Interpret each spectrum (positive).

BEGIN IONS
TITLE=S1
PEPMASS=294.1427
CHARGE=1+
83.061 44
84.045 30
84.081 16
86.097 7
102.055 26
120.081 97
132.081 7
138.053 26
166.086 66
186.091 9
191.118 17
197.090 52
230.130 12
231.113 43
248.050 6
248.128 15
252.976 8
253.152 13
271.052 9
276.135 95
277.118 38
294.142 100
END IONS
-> C12H21N3NaO4+; most likely C12H21N3O4 as [M+Na]+. No structure assigned. A better scan would help confirm this. Confidence 0.90. RT = 1.8 min.
Peaks: 83.061 C4H7N2+; 84.045 C4H6NO+; 84.081 C5H10N+; 86.097 C5H12N+; 102.055 C4H8NO2+; 120.081 C8H10N+; 132.081 C9H10N+; 138.053 C5H9NNaO2+; 166.086 C9H12NO2+; 191.118 C11H15N2O+; 197.090 C7H14N2NaO3+; 294.142 precursor
Ranked candidates for C12H21N3O4 [M+Na]+: Gly-Val-Pro, CC(C)C(NC(=O)CN)C(=O)N1CCCC1C(=O)O (0.43); not listed (0.57)

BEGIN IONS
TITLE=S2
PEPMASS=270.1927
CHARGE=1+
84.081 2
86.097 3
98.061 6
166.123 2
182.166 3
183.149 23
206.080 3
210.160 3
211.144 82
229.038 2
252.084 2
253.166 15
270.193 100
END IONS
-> [M+H]+ of C12H23N5O2; a weak lead is cyclo(L-Leu-Arg), CC(C)CC1NC(=O)C(CCCNC(=N)N)NC1=O or something close to it. Class: Carboxylic acids and derivatives. Confidence 0.50. RT = 1.8 min.
Peaks: 98.061 C5H8NO+; 183.149 C10H19N2O+; 211.144 C11H19N2O2+; 253.166 C12H21N4O2+; 270.193 precursor
Ranked candidates for C12H23N5O2 [M+H]+: cyclo(L-Leu-Arg), CC(C)CC1NC(=O)C(CCCNC(=N)N)NC1=O (0.42); CCC(C)C1NC(=O)C(CCCNC(=N)N)NC1=O (in silico) (0.08); not listed (0.50)

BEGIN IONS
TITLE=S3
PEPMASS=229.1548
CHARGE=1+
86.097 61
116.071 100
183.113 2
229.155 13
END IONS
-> [M+H]+ of C11H20N2O3; a weak lead is H-Ile-Pro-OH, CCC(C)C(N)C(=O)N1CCCC1C(=O)O or something close to it. Class: Carboxylic acids and derivatives. Confidence 0.51. RT = 1.8 min.
Peaks: 86.097 C5H12N+; 116.071 C5H10NO2+; 229.155 precursor
Ranked candidates for C11H20N2O3 [M+H]+: H-Ile-Pro-OH, CCC(C)C(N)C(=O)N1CCCC1C(=O)O (0.18); Leucylproline, CC(C)CC(N)C(=O)N1CCCC1C(=O)O (0.14); not listed (0.68)

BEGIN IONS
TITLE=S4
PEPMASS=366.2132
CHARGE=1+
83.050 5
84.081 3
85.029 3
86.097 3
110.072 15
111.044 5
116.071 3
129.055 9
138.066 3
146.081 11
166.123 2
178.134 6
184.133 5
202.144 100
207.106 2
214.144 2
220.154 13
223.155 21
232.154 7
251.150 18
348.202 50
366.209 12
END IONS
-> Low-mass fragments fit 146.081 C6H12NO3+, 129.055 C6H9O3+, 83.050 C5H7O+. Tentative formulas, best first: C16H32NO8+, score 0.41. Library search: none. RT = 1.8 min

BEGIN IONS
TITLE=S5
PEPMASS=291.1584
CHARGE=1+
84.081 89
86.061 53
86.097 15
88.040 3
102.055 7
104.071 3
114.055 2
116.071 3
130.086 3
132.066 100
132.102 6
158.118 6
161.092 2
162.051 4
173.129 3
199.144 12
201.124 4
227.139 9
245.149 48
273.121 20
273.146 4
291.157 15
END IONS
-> Low-mass fragments fit 158.118 C8H16NO2+, 102.055 C4H8NO2+, 86.097 C5H12N+, 86.061 C4H8NO+, 84.081 C5H10N+. No confident formula. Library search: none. RT = 1.9 min

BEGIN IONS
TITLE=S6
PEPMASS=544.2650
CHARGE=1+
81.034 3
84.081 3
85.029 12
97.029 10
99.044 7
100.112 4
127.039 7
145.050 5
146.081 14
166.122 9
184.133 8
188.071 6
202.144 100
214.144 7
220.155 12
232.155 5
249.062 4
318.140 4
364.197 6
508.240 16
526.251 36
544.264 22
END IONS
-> Low-mass fragments fit 146.081 C6H12NO3+, 127.039 C6H7O3+, 99.044 C5H7O2+, 97.029 C5H5O2+, 85.029 C4H5O2+. No confident formula. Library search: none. RT = 1.9 min

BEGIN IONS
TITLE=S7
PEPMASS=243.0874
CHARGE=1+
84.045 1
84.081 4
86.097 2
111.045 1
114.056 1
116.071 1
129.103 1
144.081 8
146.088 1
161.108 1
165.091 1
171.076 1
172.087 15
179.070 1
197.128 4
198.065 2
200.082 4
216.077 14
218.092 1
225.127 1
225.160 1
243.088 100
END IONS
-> Tentatively lumichrome, Cc1cc2nc3[nH]c(=O)[nH]c(=O)c3nc2cc1C (C12H10N4O2, [M+H]+). Confidence 0.58. RT = 1.9 min.
Peaks: 84.045 C4H6NO+; 111.045 C6H7O2+; 144.081 C10H10N+; 172.087 C10H10N3+; 179.070 C8H9N3O2+•; 200.082 C11H10N3O+; 216.077 C11H10N3O2+; 243.088 precursor
Ranked candidates for C12H10N4O2 [M+H]+: lumichrome, Cc1cc2nc3[nH]c(=O)[nH]c(=O)c3nc2cc1C (0.58); 8,9-dimethyl-1H-pyrimido[5,4-c]cinnoline-2,4-dione, Cc1cc2nnc3c(=O)[nH]c(=O)[nH]c3c2cc1C (0.06); Cc1cc2nc3[nH]c(=O)c(=O)[nH]c3nc2cc1C (0.05); not listed (0.31)

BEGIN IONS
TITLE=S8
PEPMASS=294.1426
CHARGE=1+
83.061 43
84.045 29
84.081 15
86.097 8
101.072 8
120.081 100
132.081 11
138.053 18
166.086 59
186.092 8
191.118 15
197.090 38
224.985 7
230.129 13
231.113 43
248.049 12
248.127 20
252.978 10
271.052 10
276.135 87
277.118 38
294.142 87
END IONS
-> C12H21N3NaO4+; most likely C12H21N3O4 as [M+Na]+. No structure assigned. A better scan would help confirm this. Confidence 0.87. RT = 1.9 min.
Peaks: 83.061 C4H7N2+; 84.045 C4H6NO+; 84.081 C5H10N+; 86.097 C5H12N+; 101.072 C4H9N2O+; 120.081 C8H10N+; 132.081 C9H10N+; 138.053 C5H9NNaO2+; 166.086 C9H12NO2+; 191.118 C11H15N2O+; 197.090 C7H14N2NaO3+; 294.142 precursor
Ranked candidates for C12H21N3O4 [M+Na]+: Gly-Val-Pro, CC(C)C(NC(=O)CN)C(=O)N1CCCC1C(=O)O (0.43); not listed (0.57)

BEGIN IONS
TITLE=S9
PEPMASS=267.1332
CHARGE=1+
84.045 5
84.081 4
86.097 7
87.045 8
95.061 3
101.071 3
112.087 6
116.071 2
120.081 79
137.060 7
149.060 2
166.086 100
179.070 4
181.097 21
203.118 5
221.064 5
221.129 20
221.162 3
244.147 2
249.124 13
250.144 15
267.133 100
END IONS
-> Likely H-Thr-Phe-OH, CC(O)C(N)C(=O)NC(Cc1ccccc1)C(=O)O or a close isomer (C13H18N2O4, [M+H]+). Class: Carboxylic acids and derivatives. Confidence 0.82. RT = 1.9 min.
Peaks: 84.045 C4H6NO+; 84.081 C5H10N+; 86.097 C5H12N+; 87.045 C4H7O2+; 120.081 C8H10N+; 137.060 C8H9O2+; 166.086 C9H12NO2+; 181.097 C9H13N2O2+; 203.118 C12H15N2O+; 221.129 C12H17N2O2+; 249.124 C13H17N2O3+; 267.133 precursor
Ranked candidates for C13H18N2O4 [M+H]+: H-Thr-Phe-OH, CC(O)C(N)C(=O)NC(Cc1ccccc1)C(=O)O (0.82); not listed (0.18)

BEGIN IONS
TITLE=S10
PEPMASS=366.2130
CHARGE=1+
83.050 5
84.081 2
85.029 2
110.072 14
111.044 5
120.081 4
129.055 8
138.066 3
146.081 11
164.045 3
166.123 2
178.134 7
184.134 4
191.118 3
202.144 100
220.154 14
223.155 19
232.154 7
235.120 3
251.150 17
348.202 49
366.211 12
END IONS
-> Neutral losses: C6H10O4 to 220.154. Tentative formulas, best first: C16H32NO8+, score 0.74. If right, neutral C16H31NO8, [M+H]+. Under C16H32NO8+: peaks explained: 348.202 C16H30NO7+, 251.150 C11H23O6+, 232.154 C11H22NO4+, 220.154 C10H22NO4+, 202.144 C10H20NO3+, 146.081 C6H12NO3+, 129.055 C6H9O3+, 111.044 C6H7O2+, 83.050 C5H7O+. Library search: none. RT = 1.9 min

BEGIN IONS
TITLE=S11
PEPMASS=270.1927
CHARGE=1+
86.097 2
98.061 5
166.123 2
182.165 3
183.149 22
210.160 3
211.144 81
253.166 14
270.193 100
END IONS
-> [M+H]+ of C12H23N5O2; a weak lead is cyclo(L-Leu-Arg), CC(C)CC1NC(=O)C(CCCNC(=N)N)NC1=O or something close to it. Class: Carboxylic acids and derivatives. Confidence 0.51. RT = 2.0 min.
Peaks: 98.061 C5H8NO+; 183.149 C10H19N2O+; 211.144 C11H19N2O2+; 253.166 C12H21N4O2+; 270.193 precursor
Ranked candidates for C12H23N5O2 [M+H]+: cyclo(L-Leu-Arg), CC(C)CC1NC(=O)C(CCCNC(=N)N)NC1=O (0.36); CCC(C)C1NC(=O)C(CCCNC(=N)N)NC1=O (in silico) (0.08); not listed (0.56)

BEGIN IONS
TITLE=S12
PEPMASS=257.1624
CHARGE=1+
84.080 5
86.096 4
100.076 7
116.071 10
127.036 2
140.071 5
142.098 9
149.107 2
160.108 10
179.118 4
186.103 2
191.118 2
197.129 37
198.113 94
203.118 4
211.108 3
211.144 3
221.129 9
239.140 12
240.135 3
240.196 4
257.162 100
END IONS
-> Low-mass fragments fit 160.108 C6H14N3O2+, 142.098 C6H12N3O+, 116.071 C5H10NO2+, 100.076 C5H10NO+. No confident formula. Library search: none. RT = 2.0 min

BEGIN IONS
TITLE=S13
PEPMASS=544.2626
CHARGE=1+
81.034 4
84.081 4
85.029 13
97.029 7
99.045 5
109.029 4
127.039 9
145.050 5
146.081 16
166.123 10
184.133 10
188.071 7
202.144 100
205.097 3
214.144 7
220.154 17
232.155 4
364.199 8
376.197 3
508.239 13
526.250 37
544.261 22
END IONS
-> C22H42NO14+; most likely C22H41NO14 as [M+H]+. No structure assigned. Confidence 0.76. RT = 2.0 min.
Peaks: 81.034 C5H5O+; 85.029 C4H5O2+; 97.029 C5H5O2+; 99.045 C5H7O2+; 109.029 C6H5O2+; 127.039 C6H7O3+; 145.050 C6H9O4+; 146.081 C6H12NO3+; 166.123 C10H16NO+; 184.133 C10H18NO2+; 188.071 C11H10NO2+; 202.144 C10H20NO3+; 214.144 C11H20NO3+; 220.154 C10H22NO4+; 364.199 C16H30NO8+; 508.239 C22H38NO12+; 526.250 C22H40NO13+; 544.261 precursor

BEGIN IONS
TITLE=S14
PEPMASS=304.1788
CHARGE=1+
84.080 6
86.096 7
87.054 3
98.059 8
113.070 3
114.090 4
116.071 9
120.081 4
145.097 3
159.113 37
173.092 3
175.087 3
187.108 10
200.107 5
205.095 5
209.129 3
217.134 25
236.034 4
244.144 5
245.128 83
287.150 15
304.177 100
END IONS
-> Low-mass fragments fit 159.113 C7H15N2O2+, 120.081 C8H10N+, 116.071 C5H10NO2+. No confident formula. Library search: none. RT = 2.0 min

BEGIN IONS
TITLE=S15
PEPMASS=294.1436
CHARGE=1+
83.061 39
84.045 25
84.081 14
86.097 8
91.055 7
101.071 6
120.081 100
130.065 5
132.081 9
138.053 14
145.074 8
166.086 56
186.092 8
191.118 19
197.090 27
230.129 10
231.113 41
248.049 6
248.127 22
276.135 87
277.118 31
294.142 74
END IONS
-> Neutral losses: NH3 to 277.118. Tentative formulas, best first: C14H20N3O4+, score 0.89. If right, neutral C14H19N3O4, [M+H]+. Under C14H20N3O4+: assigned ions: 277.118 C14H17N2O4+, 276.135 C14H18N3O3+, 231.113 C13H15N2O2+, 230.129 C13H16N3O+, 191.118 C11H15N2O+, 186.092 C12H12NO+, 166.086 C9H12NO2+, 132.081 C9H10N+, 130.065 C9H8N+, 120.081 C8H10N+, 101.071 C4H9N2O+, 91.055 C7H7+, 86.097 C5H12N+, 84.081 C5H10N+, 84.045 C4H6NO+, 83.061 C4H7N2+. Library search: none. RT = 2.0 min

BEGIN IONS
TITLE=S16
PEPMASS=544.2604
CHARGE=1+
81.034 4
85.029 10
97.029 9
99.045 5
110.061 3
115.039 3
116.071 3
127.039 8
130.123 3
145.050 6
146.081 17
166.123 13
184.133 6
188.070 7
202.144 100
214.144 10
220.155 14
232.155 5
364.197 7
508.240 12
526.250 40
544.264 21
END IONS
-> C22H42NO14+; most likely C22H41NO14 as [M+H]+. No structure assigned. A better scan would help confirm this. Confidence 0.70. RT = 2.0 min.
Peaks: 85.029 C4H5O2+; 97.029 C5H5O2+; 99.045 C5H7O2+; 127.039 C6H7O3+; 145.050 C6H9O4+; 146.081 C6H12NO3+; 166.123 C10H16NO+; 184.133 C10H18NO2+; 188.070 C11H10NO2+; 202.144 C10H20NO3+; 214.144 C11H20NO3+; 220.155 C10H22NO4+; 232.155 C11H22NO4+; 364.197 C16H30NO8+; 508.240 C22H38NO12+; 526.250 C22H40NO13+; 544.264 precursor

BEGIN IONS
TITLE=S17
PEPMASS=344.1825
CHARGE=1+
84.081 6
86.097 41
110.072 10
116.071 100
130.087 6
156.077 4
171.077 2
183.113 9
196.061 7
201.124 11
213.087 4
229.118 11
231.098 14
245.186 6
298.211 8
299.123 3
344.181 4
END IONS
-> [M+H]+ of C15H25N3O6; a weak lead is Leu-Asp-Pro, CC(C)CC(N)C(=O)NC(CC(=O)O)C(=O)N1CCCC1C(=O)O or something close to it. Class: Polypeptides. Confidence 0.52. RT = 2.0 min.
Peaks: 84.081 C5H10N+; 86.097 C5H12N+; 110.072 C5H8N3+; 116.071 C5H10NO2+; 130.087 C6H12NO2+; 183.113 C9H15N2O2+; 196.061 C9H10NO4+; 201.124 C9H17N2O3+; 213.087 C9H13N2O4+; 229.118 C10H17N2O4+; 231.098 C9H15N2O5+; 245.186 C12H25N2O3+; 344.181 precursor
Ranked candidates for C15H25N3O6 [M+H]+: Ile-Asp-Pro, CCC(C)C(N)C(=O)NC(CC(=O)O)C(=O)N1CCCC1C(=O)O (0.18); Leu-Asp-Pro, CC(C)CC(N)C(=O)NC(CC(=O)O)C(=O)N1CCCC1C(=O)O (0.17); not listed (0.65)

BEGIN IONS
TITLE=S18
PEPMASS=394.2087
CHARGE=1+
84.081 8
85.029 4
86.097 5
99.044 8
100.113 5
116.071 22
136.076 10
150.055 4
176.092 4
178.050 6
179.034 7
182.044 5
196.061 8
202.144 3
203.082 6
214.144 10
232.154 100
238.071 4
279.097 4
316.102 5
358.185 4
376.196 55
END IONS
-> Tentative composition C17H32NO9+. Confidence 0.87. RT = 2.0 min.
Peaks: 84.081 C5H10N+; 86.097 C5H12N+; 99.044 C5H7O2+; 100.113 C6H14N+; 116.071 C5H10NO2+; 136.076 C8H10NO+; 176.092 C7H14NO4+; 178.050 C9H8NO3+; 179.034 C9H7O4+; 182.044 C8H8NO4+; 196.061 C9H10NO4+; 214.144 C11H20NO3+; 232.154 C11H22NO4+; 376.196 C17H30NO8+

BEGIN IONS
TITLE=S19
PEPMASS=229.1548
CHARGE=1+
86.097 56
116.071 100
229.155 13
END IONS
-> [M+H]+ of C11H20N2O3; a weak lead is H-Ile-Pro-OH, CCC(C)C(N)C(=O)N1CCCC1C(=O)O or something close to it. Class: Carboxylic acids and derivatives. Confidence 0.53. RT = 2.0 min.
Peaks: 86.097 C5H12N+; 116.071 C5H10NO2+; 229.155 precursor
Ranked candidates for C11H20N2O3 [M+H]+: H-Ile-Pro-OH, CCC(C)C(N)C(=O)N1CCCC1C(=O)O (0.43); Leucylproline, CC(C)CC(N)C(=O)N1CCCC1C(=O)O (0.24); not listed (0.33)

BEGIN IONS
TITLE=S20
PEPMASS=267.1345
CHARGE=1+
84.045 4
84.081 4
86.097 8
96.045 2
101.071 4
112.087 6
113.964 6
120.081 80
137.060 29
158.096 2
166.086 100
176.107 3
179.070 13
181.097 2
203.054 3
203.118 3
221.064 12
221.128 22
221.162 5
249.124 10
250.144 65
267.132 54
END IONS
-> Neutral losses: H2O to 249.124, CH2O2 to 221.128. Low-mass fragments fit 120.081 C8H10N+, 112.087 C5H10N3+, 86.097 C5H12N+. No confident formula. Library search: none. RT = 2.0 min

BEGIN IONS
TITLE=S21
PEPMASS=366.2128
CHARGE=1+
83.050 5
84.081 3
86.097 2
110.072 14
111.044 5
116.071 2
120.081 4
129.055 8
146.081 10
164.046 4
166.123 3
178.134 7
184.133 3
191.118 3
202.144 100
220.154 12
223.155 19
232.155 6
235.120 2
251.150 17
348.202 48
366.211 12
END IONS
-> Neutral losses: H2O to 348.202, C6H10O4 to 220.154. Tentative formulas, best first: C16H32NO8+, score 0.85. If right, neutral C16H31NO8, [M+H]+. Under C16H32NO8+: fragment formulas: 348.202 C16H30NO7+, 251.150 C11H23O6+, 232.155 C11H22NO4+, 220.154 C10H22NO4+, 202.144 C10H20NO3+, 146.081 C6H12NO3+, 129.055 C6H9O3+, 120.081 C8H10N+, 111.044 C6H7O2+, 83.050 C5H7O+. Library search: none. RT = 2.0 min

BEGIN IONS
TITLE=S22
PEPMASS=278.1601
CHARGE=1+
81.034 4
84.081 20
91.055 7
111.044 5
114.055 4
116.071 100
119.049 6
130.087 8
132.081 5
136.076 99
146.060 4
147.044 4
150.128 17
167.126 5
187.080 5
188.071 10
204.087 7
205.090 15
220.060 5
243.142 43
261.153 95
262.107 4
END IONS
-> Tentative composition C12H24NO6+. A better scan would help confirm this. Confidence 0.82. RT = 2.1 min.
Peaks: 84.081 C5H10N+; 91.055 C7H7+; 111.044 C6H7O2+; 114.055 C5H8NO2+; 116.071 C5H10NO2+; 119.049 C8H7O+; 130.087 C6H12NO2+; 132.081 C9H10N+; 136.076 C8H10NO+; 146.060 C9H8NO+; 147.044 C9H7O2+; 150.128 C10H16N+; 204.087 C8H14NO5+

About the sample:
Species: Mus musculus
MS platform: Q Exactive
Study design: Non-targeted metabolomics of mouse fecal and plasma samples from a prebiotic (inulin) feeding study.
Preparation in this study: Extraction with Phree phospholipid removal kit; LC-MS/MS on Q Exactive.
Extract: Phree phospholipid removal kit
Material: feces
Treatment: inulin prebiotic
Title: Plasma and Fecal Samples
Accession: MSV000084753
